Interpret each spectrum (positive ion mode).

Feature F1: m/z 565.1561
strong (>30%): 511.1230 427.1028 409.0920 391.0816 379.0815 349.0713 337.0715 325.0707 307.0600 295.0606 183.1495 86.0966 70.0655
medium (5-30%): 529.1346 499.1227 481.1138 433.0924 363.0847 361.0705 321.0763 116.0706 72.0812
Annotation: Losses from the precursor: 2 H2O to 529.1346, 3 H2O to 511.1230. By mass alone: 116.0706 C5H10NO2+, 86.0966 C5H12N+, 72.0812 C4H10N+, 70.0655 C4H8N+. Possible markers: 86.0966 (leucine or isoleucine immonium), 70.0655 (proline immonium). Formula candidates: C27H25N4O10+ 0.09. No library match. Eluted at 5.8 min.

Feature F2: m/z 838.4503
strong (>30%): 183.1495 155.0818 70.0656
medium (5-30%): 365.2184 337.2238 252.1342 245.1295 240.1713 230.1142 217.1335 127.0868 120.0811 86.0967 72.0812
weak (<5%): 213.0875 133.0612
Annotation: [M+H]+ of C41H59N9O10; a weak lead is CCC(C)C(NC(=O)C1CCCN1C(=O)CNC(=O)C1CCCN1C(=O)C(Cc1ccccc1)NC(=O)C1CCCN1)C(=O)N1CCCC1C(=O)NC(CC(N)=O)C(=O)O or something close to it. Likely class: Peptidomimetics. Eluted at 5.9 min.
Assigned peaks: 70.0656 C4H8N+; 72.0812 C4H10N+; 86.0967 C5H12N+; 120.0811 C8H10N+; 127.0868 C6H11N2O+; 133.0612 C4H9N2O3+; 155.0818 C7H11N2O2+; 183.1495 C10H19N2O+; 213.0875 C9H13N2O4+; 217.1335 C13H17N2O+; 230.1142 C9H16N3O4+; 240.1713 C12H22N3O2+; 245.1295 C14H17N2O2+; 252.1342 C12H18N3O3+
Candidates for C41H59N9O10 [M+H]+, with the chance of each: CCC(C)C(NC(=O)C1CCCN1C(=O)CNC(=O)C1CCCN1C(=O)C(Cc1ccccc1)NC(=O)C1CCCN1)C(=O)N1CCCC1C(=O)NC(CC(N)=O)C(=O)O 0.42; CC(C)CC(NC(=O)C1CCCN1C(=O)CNC(=O)C1CCCN1C(=O)C(Cc1ccccc1)NC(=O)C1CCCN1)C(=O)N1CCCC1C(=O)NC(CC(N)=O)C(=O)O (in silico) 0.03; other 0.55

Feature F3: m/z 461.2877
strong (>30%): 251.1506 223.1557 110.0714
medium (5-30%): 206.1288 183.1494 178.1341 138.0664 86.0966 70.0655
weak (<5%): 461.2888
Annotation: By mass alone: 138.0664 C6H8N3O+, 110.0714 C5H8N3+, 86.0966 C5H12N+, 70.0655 C4H8N+. Possible markers: 110.0714 (histidine immonium), 70.0655 (proline immonium). Formula candidates: C23H37N6O4+ 0.26. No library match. Eluted at 5.9 min.

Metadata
Source given for the study: 818|Bacteroides thetaiotaomicron
Instrument: Q Exactive
Method: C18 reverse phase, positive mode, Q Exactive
Extract: C18 SPE, methanol-water (1:1)
Time: 72 h
Medium: PSB
Treatment: Buns extract
Title: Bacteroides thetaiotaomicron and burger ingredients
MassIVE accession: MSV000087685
